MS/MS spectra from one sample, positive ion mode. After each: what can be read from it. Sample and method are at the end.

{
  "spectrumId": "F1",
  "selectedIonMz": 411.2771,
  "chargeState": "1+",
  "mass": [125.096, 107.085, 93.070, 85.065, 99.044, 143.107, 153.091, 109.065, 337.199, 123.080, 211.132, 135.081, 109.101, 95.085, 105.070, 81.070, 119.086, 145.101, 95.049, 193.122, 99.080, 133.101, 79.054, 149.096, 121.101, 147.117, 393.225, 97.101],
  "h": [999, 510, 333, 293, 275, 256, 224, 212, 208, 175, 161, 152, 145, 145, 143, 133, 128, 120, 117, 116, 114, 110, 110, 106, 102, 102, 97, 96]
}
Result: Formula candidates: C20H43O6S+ 0.51. The first would be C20H42O6S as [M+H]+. If C20H43O6S+: fragments: 211.132 C12H19O3+, 193.122 C12H17O2+, 153.091 C9H13O2+, 149.096 C10H13O+, 147.117 C11H15+, 145.101 C11H13+, 143.107 C8H15O2+, 135.081 C9H11O+, 133.101 C10H13+, 125.096 C8H13O+, 123.080 C8H11O+, 121.101 C9H13+, 119.086 C9H11+, 109.101 C8H13+, 109.065 C7H9O+, 107.085 C8H11+, 105.070 C8H9+, 99.080 C6H11O+, 99.044 C5H7O2+, 97.101 C7H13+, 95.085 C7H11+, 95.049 C6H7O+, 93.070 C7H9+, 85.065 C5H9O+, 81.070 C6H9+, 79.054 C6H7+. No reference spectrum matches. Eluted at 242 s.

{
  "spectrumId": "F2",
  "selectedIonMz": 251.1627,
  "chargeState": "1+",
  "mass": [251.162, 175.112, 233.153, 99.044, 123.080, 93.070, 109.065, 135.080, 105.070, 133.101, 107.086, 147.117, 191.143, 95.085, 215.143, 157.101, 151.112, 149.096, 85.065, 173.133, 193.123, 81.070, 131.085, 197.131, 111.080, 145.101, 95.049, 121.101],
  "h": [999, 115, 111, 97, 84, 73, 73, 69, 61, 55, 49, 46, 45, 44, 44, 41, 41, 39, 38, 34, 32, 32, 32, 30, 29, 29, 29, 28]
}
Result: Neutral losses: H2O to 233.153, 2 H2O to 215.143, 3 H2O to 197.131. Fragments with one fitting formula: 173.133 C13H17+, 151.112 C10H15O+, 149.096 C10H13O+, 147.117 C11H15+, 145.101 C11H13+, 135.080 C9H11O+, 133.101 C10H13+, 131.085 C10H11+, 123.080 C8H11O+, 121.101 C9H13+, 111.080 C7H11O+, 109.065 C7H9O+, 107.086 C8H11+, 105.070 C8H9+, 99.044 C5H7O2+, 95.085 C7H11+, 95.049 C6H7O+, 93.070 C7H9+, 85.065 C5H9O+, 81.070 C6H9+. Formula: undetermined. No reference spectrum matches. Eluted at 232 s.

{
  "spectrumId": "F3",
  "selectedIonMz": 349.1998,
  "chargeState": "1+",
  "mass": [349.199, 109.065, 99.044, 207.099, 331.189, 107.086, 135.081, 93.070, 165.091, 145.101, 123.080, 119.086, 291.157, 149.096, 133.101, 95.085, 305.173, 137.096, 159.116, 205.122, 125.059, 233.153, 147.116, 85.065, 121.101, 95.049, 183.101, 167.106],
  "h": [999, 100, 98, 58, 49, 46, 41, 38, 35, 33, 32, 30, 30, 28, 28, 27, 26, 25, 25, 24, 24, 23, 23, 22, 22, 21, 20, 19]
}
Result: Neutral losses: H2O to 331.189. Fragments with one fitting formula: 159.116 C12H15+, 149.096 C10H13O+, 145.101 C11H13+, 137.096 C9H13O+, 135.081 C9H11O+, 133.101 C10H13+, 125.059 C7H9O2+, 123.080 C8H11O+, 121.101 C9H13+, 119.086 C9H11+, 109.065 C7H9O+, 107.086 C8H11+, 99.044 C5H7O2+, 95.085 C7H11+, 95.049 C6H7O+, 93.070 C7H9+, 85.065 C5H9O+. Formula: undetermined. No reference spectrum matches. Eluted at 220 s.

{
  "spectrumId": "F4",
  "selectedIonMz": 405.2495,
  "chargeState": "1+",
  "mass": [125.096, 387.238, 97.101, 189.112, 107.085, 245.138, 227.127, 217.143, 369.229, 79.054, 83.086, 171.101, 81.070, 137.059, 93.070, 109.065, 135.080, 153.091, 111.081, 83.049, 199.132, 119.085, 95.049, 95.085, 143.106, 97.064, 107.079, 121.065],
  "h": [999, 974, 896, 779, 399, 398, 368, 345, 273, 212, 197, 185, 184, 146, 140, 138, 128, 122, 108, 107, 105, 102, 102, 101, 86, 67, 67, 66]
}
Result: Best ion formula, uncertain: C20H37O8+. Eluted at 251 s.
Peak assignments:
- 387.238 C20H35O7+ loss of H2O
- 245.138 C12H21O5+
- 227.127 C12H19O4+
- 217.143 C11H21O4+
- 199.132 C11H19O3+
- 189.112 C9H17O4+
- 171.101 C9H15O3+
- 153.091 C9H13O2+
- 143.106 C8H15O2+
- 137.059 C8H9O2+
- 135.080 C9H11O+
- 125.096 C8H13O+
- 121.065 C8H9O+
- 119.085 C9H11+
- 111.081 C7H11O+
- 109.065 C7H9O+
- 107.085 C8H11+
- 97.101 C7H13+
- 97.064 C6H9O+
- 95.085 C7H11+
- 95.049 C6H7O+
- 93.070 C7H9+
- 83.086 C6H11+
- 83.049 C5H7O+
- 81.070 C6H9+
- 79.054 C6H7+

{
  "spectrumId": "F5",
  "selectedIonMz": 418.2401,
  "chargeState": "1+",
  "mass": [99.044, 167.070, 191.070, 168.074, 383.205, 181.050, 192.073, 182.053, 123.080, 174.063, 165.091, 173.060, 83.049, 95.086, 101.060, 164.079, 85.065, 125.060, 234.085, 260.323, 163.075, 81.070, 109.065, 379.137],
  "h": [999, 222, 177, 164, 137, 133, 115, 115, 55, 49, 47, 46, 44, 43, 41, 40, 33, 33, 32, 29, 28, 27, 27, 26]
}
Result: Fragments with one fitting formula: 123.080 C8H11O+, 99.044 C5H7O2+. Formula: undetermined. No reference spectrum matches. Eluted at 235 s.

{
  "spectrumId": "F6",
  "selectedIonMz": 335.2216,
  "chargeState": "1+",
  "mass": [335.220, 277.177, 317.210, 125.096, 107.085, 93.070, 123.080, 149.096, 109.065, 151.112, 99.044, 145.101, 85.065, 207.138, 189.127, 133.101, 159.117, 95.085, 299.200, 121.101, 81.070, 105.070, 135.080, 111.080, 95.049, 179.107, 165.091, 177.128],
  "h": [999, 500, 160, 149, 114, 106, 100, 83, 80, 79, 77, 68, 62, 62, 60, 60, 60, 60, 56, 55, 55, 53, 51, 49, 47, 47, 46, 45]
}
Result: The ion is C20H31O4+. A better scan would help confirm this. Eluted at 235 s.
Peak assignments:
- 335.220 C20H31O4+ (precursor)
- 317.210 C20H29O3+ loss of H2O
- 299.200 C20H27O2+ loss of 2 H2O
- 207.138 C13H19O2+
- 189.127 C13H17O+
- 179.107 C11H15O2+
- 177.128 C12H17O+
- 165.091 C10H13O2+
- 159.117 C12H15+
- 151.112 C10H15O+
- 149.096 C10H13O+
- 145.101 C11H13+
- 135.080 C9H11O+
- 133.101 C10H13+
- 125.096 C8H13O+
- 123.080 C8H11O+
- 121.101 C9H13+
- 111.080 C7H11O+
- 109.065 C7H9O+
- 107.085 C8H11+
- 105.070 C8H9+
- 99.044 C5H7O2+
- 95.085 C7H11+
- 95.049 C6H7O+
- 93.070 C7H9+
- 85.065 C5H9O+
- 81.070 C6H9+

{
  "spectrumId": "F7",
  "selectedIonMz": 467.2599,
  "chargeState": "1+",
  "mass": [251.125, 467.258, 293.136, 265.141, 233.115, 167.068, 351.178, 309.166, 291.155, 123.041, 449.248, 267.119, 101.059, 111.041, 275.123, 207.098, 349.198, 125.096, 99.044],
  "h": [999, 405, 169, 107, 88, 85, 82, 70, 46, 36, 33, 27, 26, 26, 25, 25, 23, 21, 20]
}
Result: Best ion formula, uncertain: C23H40NaO8+. Eluted at 240 s.
Peak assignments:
- 467.258 C23H40NaO8+ (precursor)
- 351.178 C17H28NaO6+
- 309.166 C15H26NaO5+
- 293.136 C14H22NaO5+
- 265.141 C13H22NaO4+
- 251.125 C12H20NaO4+
- 233.115 C12H18NaO3+
- 167.068 C7H12NaO3+

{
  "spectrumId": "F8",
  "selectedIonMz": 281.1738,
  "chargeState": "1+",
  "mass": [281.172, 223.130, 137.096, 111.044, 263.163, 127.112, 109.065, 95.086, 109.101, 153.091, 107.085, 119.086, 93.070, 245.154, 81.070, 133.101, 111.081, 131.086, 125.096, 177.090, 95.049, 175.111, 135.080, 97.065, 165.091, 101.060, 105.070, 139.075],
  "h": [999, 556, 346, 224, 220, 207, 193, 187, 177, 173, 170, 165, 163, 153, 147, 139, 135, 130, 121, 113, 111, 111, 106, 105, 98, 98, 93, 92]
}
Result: Neutral losses: H2O to 263.163, 2 H2O to 245.154. Fragments with one fitting formula: 165.091 C10H13O2+, 137.096 C9H13O+, 135.080 C9H11O+, 133.101 C10H13+, 131.086 C10H11+, 127.112 C8H15O+, 125.096 C8H13O+, 119.086 C9H11+, 111.081 C7H11O+, 111.044 C6H7O2+, 109.101 C8H13+, 109.065 C7H9O+, 107.085 C8H11+, 105.070 C8H9+, 101.060 C5H9O2+, 97.065 C6H9O+, 95.086 C7H11+, 95.049 C6H7O+, 93.070 C7H9+, 81.070 C6H9+. Formula: undetermined. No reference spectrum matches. Eluted at 233 s.

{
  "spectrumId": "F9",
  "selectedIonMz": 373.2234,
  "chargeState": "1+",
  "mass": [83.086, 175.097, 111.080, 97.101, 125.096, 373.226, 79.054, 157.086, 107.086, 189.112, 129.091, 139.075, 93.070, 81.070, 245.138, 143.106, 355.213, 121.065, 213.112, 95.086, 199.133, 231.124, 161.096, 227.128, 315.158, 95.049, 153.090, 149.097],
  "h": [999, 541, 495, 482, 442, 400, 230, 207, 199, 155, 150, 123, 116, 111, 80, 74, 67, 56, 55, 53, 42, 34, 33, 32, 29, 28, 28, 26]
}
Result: Best ion formula, uncertain: C19H33O7+. A better scan would help confirm this. Eluted at 235 s.
Peak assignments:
- 373.226 C19H33O7+ (precursor)
- 245.138 C12H21O5+
- 213.112 C11H17O4+
- 199.133 C11H19O3+
- 189.112 C9H17O4+
- 175.097 C8H15O4+
- 157.086 C8H13O3+
- 143.106 C8H15O2+
- 139.075 C8H11O2+
- 129.091 C7H13O2+
- 125.096 C8H13O+
- 121.065 C8H9O+
- 111.080 C7H11O+
- 107.086 C8H11+
- 97.101 C7H13+
- 95.086 C7H11+
- 93.070 C7H9+
- 83.086 C6H11+
- 81.070 C6H9+
- 79.054 C6H7+

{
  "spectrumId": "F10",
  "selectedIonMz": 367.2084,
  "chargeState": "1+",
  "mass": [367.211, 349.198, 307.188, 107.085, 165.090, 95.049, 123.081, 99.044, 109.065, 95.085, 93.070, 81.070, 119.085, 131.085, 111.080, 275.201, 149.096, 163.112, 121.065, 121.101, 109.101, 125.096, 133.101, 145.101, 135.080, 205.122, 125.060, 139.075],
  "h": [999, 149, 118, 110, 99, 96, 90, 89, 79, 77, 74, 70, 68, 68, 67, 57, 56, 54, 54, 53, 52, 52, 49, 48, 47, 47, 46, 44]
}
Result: Neutral losses: H2O to 349.198, C2H4O2 to 307.188. Fragments with one fitting formula: 163.112 C11H15O+, 149.096 C10H13O+, 145.101 C11H13+, 139.075 C8H11O2+, 135.080 C9H11O+, 133.101 C10H13+, 131.085 C10H11+, 125.096 C8H13O+, 125.060 C7H9O2+, 123.081 C8H11O+, 121.101 C9H13+, 121.065 C8H9O+, 119.085 C9H11+, 111.080 C7H11O+, 109.101 C8H13+, 109.065 C7H9O+, 107.085 C8H11+, 99.044 C5H7O2+, 95.085 C7H11+, 95.049 C6H7O+, 93.070 C7H9+, 81.070 C6H9+. Formula candidates: C18H32NaO6+ 0.12. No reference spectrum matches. Eluted at 228 s.

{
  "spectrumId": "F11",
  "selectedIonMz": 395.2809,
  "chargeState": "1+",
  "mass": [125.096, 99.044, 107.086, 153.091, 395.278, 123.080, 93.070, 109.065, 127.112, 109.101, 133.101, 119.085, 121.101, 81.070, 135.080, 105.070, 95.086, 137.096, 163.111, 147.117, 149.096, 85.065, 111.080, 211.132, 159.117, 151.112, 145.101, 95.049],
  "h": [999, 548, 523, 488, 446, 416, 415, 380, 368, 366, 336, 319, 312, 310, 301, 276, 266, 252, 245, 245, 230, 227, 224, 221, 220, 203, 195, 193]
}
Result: Best ion formula, uncertain: C23H39O5+. Eluted at 243 s.
Peak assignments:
- 395.278 C23H39O5+ (precursor)
- 211.132 C12H19O3+
- 163.111 C11H15O+
- 159.117 C12H15+
- 153.091 C9H13O2+
- 151.112 C10H15O+
- 149.096 C10H13O+
- 147.117 C11H15+
- 145.101 C11H13+
- 137.096 C9H13O+
- 135.080 C9H11O+
- 133.101 C10H13+
- 127.112 C8H15O+
- 125.096 C8H13O+
- 123.080 C8H11O+
- 121.101 C9H13+
- 119.085 C9H11+
- 111.080 C7H11O+
- 109.101 C8H13+
- 109.065 C7H9O+
- 107.086 C8H11+
- 105.070 C8H9+
- 99.044 C5H7O2+
- 95.086 C7H11+
- 95.049 C6H7O+
- 93.070 C7H9+
- 85.065 C5H9O+
- 81.070 C6H9+

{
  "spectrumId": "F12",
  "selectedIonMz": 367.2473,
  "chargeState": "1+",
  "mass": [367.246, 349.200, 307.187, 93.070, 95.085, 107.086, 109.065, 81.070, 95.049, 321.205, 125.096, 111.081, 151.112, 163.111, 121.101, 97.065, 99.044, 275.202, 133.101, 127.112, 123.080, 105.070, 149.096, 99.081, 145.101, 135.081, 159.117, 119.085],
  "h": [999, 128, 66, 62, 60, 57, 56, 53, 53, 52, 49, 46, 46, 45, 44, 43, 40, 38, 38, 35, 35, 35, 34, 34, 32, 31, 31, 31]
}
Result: Best ion formula, uncertain: C21H35O5+. Eluted at 247 s.
Peak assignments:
- 367.246 C21H35O5+ (precursor)
- 321.205 C19H29O4+ loss of C2H6O
- 163.111 C11H15O+
- 159.117 C12H15+
- 151.112 C10H15O+
- 149.096 C10H13O+
- 145.101 C11H13+
- 135.081 C9H11O+
- 133.101 C10H13+
- 127.112 C8H15O+
- 125.096 C8H13O+
- 123.080 C8H11O+
- 121.101 C9H13+
- 119.085 C9H11+
- 111.081 C7H11O+
- 109.065 C7H9O+
- 107.086 C8H11+
- 105.070 C8H9+
- 99.081 C6H11O+
- 99.044 C5H7O2+
- 97.065 C6H9O+
- 95.085 C7H11+
- 95.049 C6H7O+
- 93.070 C7H9+
- 81.070 C6H9+
Structure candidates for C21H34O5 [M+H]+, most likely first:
- Cortolone, CC12CCC(O)CC1CCC1C2C(=O)CC2(C)C1CCC2(O)C(O)CO (25%)
- CC(=CC(=O)C(C)CCCC1(C)OCC2(CC(=O)O)CCC1O2)C(C)C (4%)
- none of these (71%)

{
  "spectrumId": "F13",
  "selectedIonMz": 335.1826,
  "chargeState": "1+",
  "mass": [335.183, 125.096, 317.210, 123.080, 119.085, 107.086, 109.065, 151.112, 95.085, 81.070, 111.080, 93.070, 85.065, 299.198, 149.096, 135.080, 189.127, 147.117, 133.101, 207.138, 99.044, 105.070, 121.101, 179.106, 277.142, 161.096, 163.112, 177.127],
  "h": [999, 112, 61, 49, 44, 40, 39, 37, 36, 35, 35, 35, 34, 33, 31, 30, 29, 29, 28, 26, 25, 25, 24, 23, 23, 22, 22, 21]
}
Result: Ion C17H28NaO5+, likely [M+Na]+ of C17H28O5; structure open. Eluted at 229 s.
Peak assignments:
- 335.183 C17H28NaO5+ (precursor)
- 207.138 C13H19O2+
- 189.127 C13H17O+
- 179.106 C11H15O2+
- 177.127 C12H17O+
- 163.112 C11H15O+
- 161.096 C11H13O+
- 151.112 C10H15O+
- 149.096 C10H13O+
- 147.117 C11H15+
- 135.080 C9H11O+
- 133.101 C10H13+
- 125.096 C8H13O+
- 123.080 C8H11O+
- 121.101 C9H13+
- 119.085 C9H11+
- 111.080 C7H11O+
- 109.065 C7H9O+
- 107.086 C8H11+
- 105.070 C8H9+
- 99.044 C5H7O2+
- 95.085 C7H11+
- 93.070 C7H9+
- 85.065 C5H9O+
- 81.070 C6H9+

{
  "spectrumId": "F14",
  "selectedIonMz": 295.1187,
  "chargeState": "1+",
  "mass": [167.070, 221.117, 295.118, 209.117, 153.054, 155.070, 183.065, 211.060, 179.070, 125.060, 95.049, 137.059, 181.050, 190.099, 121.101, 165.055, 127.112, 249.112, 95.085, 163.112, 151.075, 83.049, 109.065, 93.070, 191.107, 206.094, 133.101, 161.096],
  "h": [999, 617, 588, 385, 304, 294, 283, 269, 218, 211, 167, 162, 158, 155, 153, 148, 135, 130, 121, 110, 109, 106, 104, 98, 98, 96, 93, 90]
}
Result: Best ion formula, uncertain: C15H19O6+. Eluted at 235 s.
Peak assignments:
- 295.118 C15H19O6+ (precursor)
- 249.112 C14H17O4+ loss of CH2O2
- 221.117 C13H17O3+ loss of C2H2O3
- 211.060 C10H11O5+ loss of C5H8O
- 209.117 C12H17O3+ loss of C3H2O3
- 191.107 C12H15O2+
- 190.099 C12H14O2+•
- 183.065 C9H11O4+
- 181.050 C9H9O4+
- 179.070 C10H11O3+
- 167.070 C9H11O3+
- 165.055 C9H9O3+
- 163.112 C11H15O+
- 161.096 C11H13O+
- 155.070 C8H11O3+
- 153.054 C8H9O3+
- 151.075 C9H11O2+
- 137.059 C8H9O2+
- 133.101 C10H13+
- 127.112 C8H15O+
- 125.060 C7H9O2+
- 121.101 C9H13+
- 109.065 C7H9O+
- 95.085 C7H11+
- 95.049 C6H7O+
- 93.070 C7H9+
- 83.049 C5H7O+
Structure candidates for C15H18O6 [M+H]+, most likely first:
- Tutin, C=C(C)C1C2OC(=O)C1C1(O)C3OC3C3(CO3)C1(C)C2O (12%)
- Corianin, C=C(C)C1C2OC(=O)C1C1(O)C3OC3C3(O)COC2C31C (4%)
- none of these (84%)

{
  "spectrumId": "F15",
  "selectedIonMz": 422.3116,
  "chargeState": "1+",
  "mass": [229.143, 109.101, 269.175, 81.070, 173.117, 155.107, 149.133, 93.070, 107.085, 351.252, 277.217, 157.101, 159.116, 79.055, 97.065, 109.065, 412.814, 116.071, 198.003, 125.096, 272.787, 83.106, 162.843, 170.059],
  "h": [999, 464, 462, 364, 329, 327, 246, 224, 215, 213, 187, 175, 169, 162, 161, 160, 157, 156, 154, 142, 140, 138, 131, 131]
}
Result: Ion C21H44NO7+, likely [M+NH4]+ of C21H40O7; structure open. Class: Fatty Acyls. Eluted at 238 s.
Peak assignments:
- 351.252 C21H35O4+ loss of H9NO3
- 277.217 C18H29O2+
- 229.143 C12H21O4+
- 173.117 C9H17O3+
- 159.116 C12H15+
- 157.101 C12H13+
- 155.107 C9H15O2+
- 149.133 C11H17+
- 125.096 C8H13O+
- 109.101 C8H13+
- 109.065 C7H9O+
- 107.085 C8H11+
- 97.065 C6H9O+
- 93.070 C7H9+
- 81.070 C6H9+
- 79.055 C6H7+

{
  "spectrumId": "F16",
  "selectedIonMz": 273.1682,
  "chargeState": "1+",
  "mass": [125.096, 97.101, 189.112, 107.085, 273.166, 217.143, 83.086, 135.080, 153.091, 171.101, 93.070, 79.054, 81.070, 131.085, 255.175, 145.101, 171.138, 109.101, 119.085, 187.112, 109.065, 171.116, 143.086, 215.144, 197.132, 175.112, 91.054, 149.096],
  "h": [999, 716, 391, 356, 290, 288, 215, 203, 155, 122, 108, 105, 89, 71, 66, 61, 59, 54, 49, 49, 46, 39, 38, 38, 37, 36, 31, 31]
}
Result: Ion C14H25O5+, likely [M+H]+ of C14H24O5; structure open. Eluted at 236 s.
Peak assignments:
- 217.143 C11H21O4+ loss of C3H4O
- 189.112 C9H17O4+ loss of C5H8O
- 187.112 C13H15O+ loss of CH10O4
- 171.138 C10H19O2+
- 171.101 C9H15O3+
- 153.091 C9H13O2+
- 145.101 C11H13+
- 135.080 C9H11O+
- 131.085 C10H11+
- 125.096 C8H13O+
- 119.085 C9H11+
- 109.101 C8H13+
- 109.065 C7H9O+
- 107.085 C8H11+
- 97.101 C7H13+
- 93.070 C7H9+
- 83.086 C6H11+
- 81.070 C6H9+
- 79.054 C6H7+

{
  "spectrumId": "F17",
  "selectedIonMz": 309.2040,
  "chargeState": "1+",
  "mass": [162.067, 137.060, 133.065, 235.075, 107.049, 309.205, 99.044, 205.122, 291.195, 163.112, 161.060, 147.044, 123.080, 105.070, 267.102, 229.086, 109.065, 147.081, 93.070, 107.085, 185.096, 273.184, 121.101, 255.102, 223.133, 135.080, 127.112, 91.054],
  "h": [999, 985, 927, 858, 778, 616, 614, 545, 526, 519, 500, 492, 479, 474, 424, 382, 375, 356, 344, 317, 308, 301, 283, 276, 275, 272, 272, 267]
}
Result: Best ion formula, uncertain: C18H29O4+. Eluted at 236 s.
Peak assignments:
- 309.205 C18H29O4+ (precursor)
- 291.195 C18H27O3+ loss of H2O
- 273.184 C18H25O2+ loss of 2 H2O
- 223.133 C13H19O3+ loss of C5H10O
- 205.122 C13H17O2+
- 163.112 C11H15O+
- 162.067 C10H10O2+•
- 161.060 C10H9O2+
- 147.081 C10H11O+
- 147.044 C9H7O2+
- 137.060 C8H9O2+
- 135.080 C9H11O+
- 133.065 C9H9O+
- 127.112 C8H15O+
- 123.080 C8H11O+
- 121.101 C9H13+
- 109.065 C7H9O+
- 107.085 C8H11+
- 107.049 C7H7O+
- 105.070 C8H9+
- 99.044 C5H7O2+
- 93.070 C7H9+
- 91.054 C7H7+

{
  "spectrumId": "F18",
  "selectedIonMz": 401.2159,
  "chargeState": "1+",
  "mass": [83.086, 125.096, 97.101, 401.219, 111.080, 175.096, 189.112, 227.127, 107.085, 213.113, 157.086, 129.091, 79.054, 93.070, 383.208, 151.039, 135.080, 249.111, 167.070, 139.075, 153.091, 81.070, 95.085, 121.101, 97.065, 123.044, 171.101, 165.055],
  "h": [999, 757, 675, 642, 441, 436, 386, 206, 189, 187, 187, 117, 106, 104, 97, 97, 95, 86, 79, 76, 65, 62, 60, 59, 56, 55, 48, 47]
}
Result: Best ion formula, uncertain: C20H33O8+. Eluted at 245 s.
Peak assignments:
- 401.219 C20H33O8+ (precursor)
- 227.127 C12H19O4+
- 213.113 C11H17O4+
- 189.112 C9H17O4+
- 175.096 C8H15O4+
- 171.101 C9H15O3+
- 167.070 C9H11O3+
- 165.055 C9H9O3+
- 157.086 C8H13O3+
- 153.091 C9H13O2+
- 151.039 C8H7O3+
- 139.075 C8H11O2+
- 135.080 C9H11O+
- 129.091 C7H13O2+
- 125.096 C8H13O+
- 123.044 C7H7O2+
- 121.101 C9H13+
- 111.080 C7H11O+
- 107.085 C8H11+
- 97.101 C7H13+
- 97.065 C6H9O+
- 95.085 C7H11+
- 93.070 C7H9+
- 83.086 C6H11+
- 81.070 C6H9+
- 79.054 C6H7+

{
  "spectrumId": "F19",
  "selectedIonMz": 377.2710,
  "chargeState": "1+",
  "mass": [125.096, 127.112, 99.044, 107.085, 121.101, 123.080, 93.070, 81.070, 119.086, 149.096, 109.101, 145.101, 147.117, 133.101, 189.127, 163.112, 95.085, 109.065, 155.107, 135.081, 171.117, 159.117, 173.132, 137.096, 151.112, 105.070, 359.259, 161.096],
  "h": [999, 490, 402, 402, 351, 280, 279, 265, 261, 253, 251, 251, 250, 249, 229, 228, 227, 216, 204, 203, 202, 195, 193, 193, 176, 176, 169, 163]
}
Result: Formula candidates: C20H41O4S+ 0.87. The first would be C20H40O4S as [M+H]+. If C20H41O4S+: main product ions: 189.127 C13H17O+, 173.132 C13H17+, 171.117 C13H15+, 163.112 C11H15O+, 161.096 C11H13O+, 159.117 C12H15+, 155.107 C9H15O2+, 151.112 C10H15O+, 149.096 C10H13O+, 147.117 C11H15+, 145.101 C11H13+, 137.096 C9H13O+, 135.081 C9H11O+, 133.101 C10H13+, 127.112 C8H15O+, 125.096 C8H13O+, 123.080 C8H11O+, 121.101 C9H13+, 119.086 C9H11+, 109.101 C8H13+, 109.065 C7H9O+, 107.085 C8H11+, 105.070 C8H9+, 99.044 C5H7O2+, 95.085 C7H11+, 93.070 C7H9+, 81.070 C6H9+. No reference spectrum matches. Eluted at 246 s.

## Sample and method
Organism listed for the study: Homo sapiens
Instrument: Q Exactive
Preparation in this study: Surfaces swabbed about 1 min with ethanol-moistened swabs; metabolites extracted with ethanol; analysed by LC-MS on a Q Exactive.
Material: surface swab
Setting: house
Extract: ethanol
Dataset: Homechem LCMS data
